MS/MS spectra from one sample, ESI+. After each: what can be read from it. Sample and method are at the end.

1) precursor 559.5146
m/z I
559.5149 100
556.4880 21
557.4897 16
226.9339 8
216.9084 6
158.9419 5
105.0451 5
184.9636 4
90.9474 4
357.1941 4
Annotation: Reads as inorganic or metal-containing ion. (p = 0.80). Observed at 722 s.

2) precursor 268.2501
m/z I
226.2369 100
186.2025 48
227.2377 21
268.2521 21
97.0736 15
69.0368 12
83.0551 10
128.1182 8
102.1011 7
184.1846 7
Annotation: Mass differences fit C2H2O to 226.2369. Small ions: 102.1011 C4H12N3+. No formula scored well. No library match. Observed at 733 s.

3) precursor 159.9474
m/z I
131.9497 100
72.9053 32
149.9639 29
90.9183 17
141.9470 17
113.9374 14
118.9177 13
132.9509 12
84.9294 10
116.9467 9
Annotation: Reads as inorganic or metal-containing ion. (p = 0.80). Observed at 750 s.

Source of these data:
Sample origin: Cyanobacteria
Acquired on: maXis
Preparation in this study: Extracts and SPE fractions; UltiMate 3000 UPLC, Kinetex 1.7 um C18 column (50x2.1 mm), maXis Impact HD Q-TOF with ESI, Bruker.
Method: C18 reversed phase, ESI, maXis Q-TOF
Project: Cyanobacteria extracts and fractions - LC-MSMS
